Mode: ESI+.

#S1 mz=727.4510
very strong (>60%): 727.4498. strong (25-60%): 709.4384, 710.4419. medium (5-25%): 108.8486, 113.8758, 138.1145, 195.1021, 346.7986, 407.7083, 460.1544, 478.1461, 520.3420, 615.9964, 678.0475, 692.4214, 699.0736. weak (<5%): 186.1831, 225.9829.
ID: Best ion formula, uncertain: C41H63N2O9+. This scan alone may not settle the call. Eluted at 437 s.

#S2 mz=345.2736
very strong (>60%): 226.2152 [C14H28NO+]. weak (<5%): 267.1362, 271.1678, 285.1110, 285.1468, 285.1848, 299.1625, 313.1416, 327.1570, 327.1935, 345.2694 [C18H37N2O4+ precursor].
ID: C18H37N2O4+; most likely C18H36N2O4 as [M+H]+. No structure assigned. (p = 0.89). Eluted at 439 s.
Possible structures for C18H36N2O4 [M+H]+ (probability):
- CCCCCCCCCCCC(=O)NCCN(CCO)CC(=O)O (0.41)
- none of these (0.59)

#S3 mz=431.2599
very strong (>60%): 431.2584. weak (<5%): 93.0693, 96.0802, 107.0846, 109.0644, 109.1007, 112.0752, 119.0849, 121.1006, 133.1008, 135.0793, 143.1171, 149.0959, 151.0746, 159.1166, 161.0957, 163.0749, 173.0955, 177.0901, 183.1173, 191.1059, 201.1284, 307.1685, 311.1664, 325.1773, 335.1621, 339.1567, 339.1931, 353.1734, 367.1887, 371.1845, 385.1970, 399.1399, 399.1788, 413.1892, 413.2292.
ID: The ion is C20H40NaO8+. This ion alone may not settle the call. Eluted at 443 s.

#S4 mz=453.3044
very strong (>60%): 139.1109 [C9H15O+], 150.0904, 183.1369 [C11H19O2+]. strong (25-60%): 89.0590 [C4H9O2+], 121.1002 [C9H13+], 133.0853 [C6H13O3+], 316.1160. medium (5-25%): 69.0697 [C5H9+], 81.0695 [C6H9+], 93.0695 [C7H9+], 95.0853 [C7H11+], 97.1006 [C7H13+], 107.0852 [C8H11+], 111.0801 [C7H11O+], 111.1162 [C8H15+], 133.1010 [C10H13+], 147.0798 [C10H11O+], 149.0954 [C10H13O+], 165.0901 [C10H13O2+], 171.1367 [C10H19O2+], 177.1113 [C8H17O4+], 187.1110 [C13H15O+], 193.0852 [C11H13O3+], 201.1486, 230.0800, 231.1376, 233.1173, 242.0805, 245.1741, 269.1168, 284.0909, 379.1612, 407.1832, 411.1882, 435.2525, 435.3298.
ID: C22H45O9+; most likely C22H44O9 as [M+H]+. No structure assigned. This scan alone may not settle the call. (p = 0.91). Eluted at 446 s.

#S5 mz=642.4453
very strong (>60%): 624.4332 [C37H58N3O5+ (H2O lost)], 642.4453 [C37H60N3O6+ precursor]. strong (25-60%): 164.1423 [C11H18N+], 166.1215 [C10H16NO+], 272.1992 [C18H26NO+], 290.2097 [C18H28NO2+], 606.4231 [C37H56N3O4+ (2 H2O lost)]. medium (5-25%): 98.0955 [C6H12N+], 114.0905 [C6H12NO+], 138.0903 [C8H12NO+], 148.1107 [C10H14N+], 150.1265 [C10H16N+], 162.1267 [C11H16N+], 168.1372 [C10H18NO+], 182.1535 [C11H20NO+], 184.1324 [C10H18NO2+], 300.1960, 318.2038 [C19H28NO3+], 459.3190 [C27H43N2O4+], 527.3444 [C31H47N2O5+], 625.4401. weak (<5%): 84.0798 [C5H10N+], 122.0952 [C8H12N+], 124.1109, 126.0902 [C7H12NO+], 161.0942, 177.1253, 201.1230, 208.1315, 243.1730, 289.2256, 293.1461, 307.2339, 509.3275, 588.4059, 607.4238.
ID: C37H60N3O6+; most likely C37H59N3O6 as [M+H]+. No structure assigned. (p = 0.70). Eluted at 454 s.

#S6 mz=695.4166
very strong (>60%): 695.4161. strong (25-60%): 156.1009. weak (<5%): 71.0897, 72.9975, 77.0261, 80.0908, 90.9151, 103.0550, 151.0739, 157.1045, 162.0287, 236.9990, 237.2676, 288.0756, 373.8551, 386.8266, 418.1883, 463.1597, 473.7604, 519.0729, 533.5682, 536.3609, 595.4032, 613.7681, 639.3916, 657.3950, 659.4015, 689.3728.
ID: The ion is C32H64NaO14+. This ion alone may not settle the call. Eluted at 461 s.

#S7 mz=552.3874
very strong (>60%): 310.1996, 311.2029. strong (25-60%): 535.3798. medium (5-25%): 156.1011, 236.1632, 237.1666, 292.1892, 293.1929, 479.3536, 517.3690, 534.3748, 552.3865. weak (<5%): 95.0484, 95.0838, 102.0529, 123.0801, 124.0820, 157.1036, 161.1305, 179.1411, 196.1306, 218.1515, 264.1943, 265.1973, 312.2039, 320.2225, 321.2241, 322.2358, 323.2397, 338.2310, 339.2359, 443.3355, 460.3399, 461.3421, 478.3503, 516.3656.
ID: Best ion formula, uncertain: C31H54NO7+. Much of the strong signal is not assigned to this ion. Eluted at 462 s.

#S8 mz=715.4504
very strong (>60%): 715.4488 [C40H63N2O9+ precursor]. medium (5-25%): 697.4378 [C40H61N2O8+ (H2O lost)], 698.4426. weak (<5%): 110.0958 [C7H12N+], 125.1049, 152.0451, 166.1217 [C10H16NO+], 184.0724, 191.9333, 196.1682 [C12H22NO+], 205.1941, 258.1139, 316.7467, 339.7871, 403.2590 [C28H35O2+], 421.2646, 426.7007, 447.3199 [C26H43N2O4+], 474.0920, 519.3384 [C29H47N2O6+], 529.3209, 578.2015, 588.3055, 619.2623, 627.3934, 661.4069, 679.4263 [C40H59N2O7+ (2 H2O lost)], 680.4280, 683.2696.
ID: Best ion formula, uncertain: C40H63N2O9+. (p = 0.68). Eluted at 463 s.

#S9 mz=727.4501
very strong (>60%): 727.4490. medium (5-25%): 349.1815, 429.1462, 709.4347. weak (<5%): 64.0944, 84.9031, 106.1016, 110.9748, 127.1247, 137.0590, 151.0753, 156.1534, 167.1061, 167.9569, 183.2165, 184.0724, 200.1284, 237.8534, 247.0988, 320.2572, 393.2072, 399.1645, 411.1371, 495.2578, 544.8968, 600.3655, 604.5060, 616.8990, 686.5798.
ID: Best ion formula, uncertain: C41H63N2O9+. This scan alone may not settle the call. Eluted at 465 s.

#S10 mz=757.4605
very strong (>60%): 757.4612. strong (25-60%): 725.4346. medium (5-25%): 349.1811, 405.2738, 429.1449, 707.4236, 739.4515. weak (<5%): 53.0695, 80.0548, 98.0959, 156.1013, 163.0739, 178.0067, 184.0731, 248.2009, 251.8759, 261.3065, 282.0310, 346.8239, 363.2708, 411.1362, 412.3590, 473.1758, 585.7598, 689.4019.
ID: By mass alone: 156.1013 C8H14NO2+, 98.0959 C6H12N+. Eluted at 466 s.

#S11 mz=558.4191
very strong (>60%): 59.0486 [C3H7O+], 117.0902 [C6H13O2+]. strong (25-60%): 175.1320 [C9H19O3+]. medium (5-25%): 96.0799, 115.0745 [C6H11O2+], 197.1524 [C12H21O2+], 233.1732 [C12H25O4+]. weak (<5%): 57.0335 [C3H5O+], 76.9127, 79.0396, 88.0990, 93.0775, 99.0798, 101.0956, 112.1113, 147.1160, 147.9276, 159.0572, 175.1620, 179.0332, 210.7575, 264.9528, 316.7872, 430.2203.
ID: Likely PPG (9), CC(O)COC(C)COC(C)COC(C)COC(C)COC(C)COC(C)COC(C)COC(C)CO (C27H56O10, [M+NH4]+). Class: Organooxygen compounds. (p = 0.83). Eluted at 468 s.
Possible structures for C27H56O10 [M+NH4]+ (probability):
- PPG (9), CC(O)COC(C)COC(C)COC(C)COC(C)COC(C)COC(C)COC(C)COC(C)CO (0.83)
- none of these (0.17)

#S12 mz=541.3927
very strong (>60%): 59.0486 [C3H7O+], 117.0903 [C6H13O2+]. strong (25-60%): 315.1169. medium (5-25%): 57.0334 [C3H5O+], 99.0796 [C6H11O+], 101.0952 [C6H13O+], 109.1008 [C8H13+], 115.0748 [C6H11O2+], 157.1212 [C9H17O2+], 175.1319 [C9H19O3+], 333.1271. weak (<5%): 81.0694, 85.0641 [C5H9O+], 97.0640, 117.0539 [C5H9O3+], 125.0951, 139.0738, 151.0740, 155.1062, 173.0947, 175.0746, 179.1056, 185.0956, 185.1311, 187.1471, 201.1256, 217.0838, 217.1199, 233.1738 [C12H25O4+], 259.1303, 304.8480, 316.1215, 396.9557, 460.6763, 463.2075, 497.2495.
ID: Likely PPG (9), CC(O)COC(C)COC(C)COC(C)COC(C)COC(C)COC(C)COC(C)COC(C)CO (C27H56O10, [M+H]+). (p = 0.88). Eluted at 468 s.
Possible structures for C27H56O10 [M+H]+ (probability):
- PPG (9), CC(O)COC(C)COC(C)COC(C)COC(C)COC(C)COC(C)COC(C)COC(C)CO (0.88)
- none of these (0.12)

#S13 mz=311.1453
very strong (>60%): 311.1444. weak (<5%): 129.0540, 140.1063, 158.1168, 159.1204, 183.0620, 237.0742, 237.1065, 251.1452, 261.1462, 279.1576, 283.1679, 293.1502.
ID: Best ion formula, uncertain: C14H24NaO6+. This ion alone may not settle the call. Eluted at 469 s.

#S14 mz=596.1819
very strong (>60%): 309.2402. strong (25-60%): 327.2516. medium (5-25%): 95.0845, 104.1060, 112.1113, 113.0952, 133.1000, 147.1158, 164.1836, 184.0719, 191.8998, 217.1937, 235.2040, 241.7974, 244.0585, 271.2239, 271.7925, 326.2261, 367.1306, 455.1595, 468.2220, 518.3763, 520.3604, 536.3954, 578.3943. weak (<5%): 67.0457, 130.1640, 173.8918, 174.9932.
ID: By mass alone: 147.1158 C11H15+, 133.1000 C10H13+, 113.0952 C7H13O+, 112.1113 C7H14N+, 104.1060 C5H14NO+, 95.0845 C7H11+. Eluted at 471 s.

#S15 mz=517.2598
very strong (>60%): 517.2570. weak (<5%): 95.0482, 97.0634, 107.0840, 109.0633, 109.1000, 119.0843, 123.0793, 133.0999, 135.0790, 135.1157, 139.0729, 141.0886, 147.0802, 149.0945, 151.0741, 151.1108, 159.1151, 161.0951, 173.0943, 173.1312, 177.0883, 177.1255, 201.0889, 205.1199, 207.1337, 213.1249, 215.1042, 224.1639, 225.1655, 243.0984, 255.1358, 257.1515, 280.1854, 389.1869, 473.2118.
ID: By mass alone: 173.1312 C13H17+, 151.1108 C10H15O+, 135.1157 C10H15+, 135.0790 C9H11O+, 133.0999 C10H13+, 123.0793 C8H11O+, 119.0843 C9H11+, 109.1000 C8H13+, 95.0482 C6H7O+. Eluted at 480 s.

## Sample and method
Source given for the study: environmental samples
Instrument: LTQ Orbitrap Elite
Study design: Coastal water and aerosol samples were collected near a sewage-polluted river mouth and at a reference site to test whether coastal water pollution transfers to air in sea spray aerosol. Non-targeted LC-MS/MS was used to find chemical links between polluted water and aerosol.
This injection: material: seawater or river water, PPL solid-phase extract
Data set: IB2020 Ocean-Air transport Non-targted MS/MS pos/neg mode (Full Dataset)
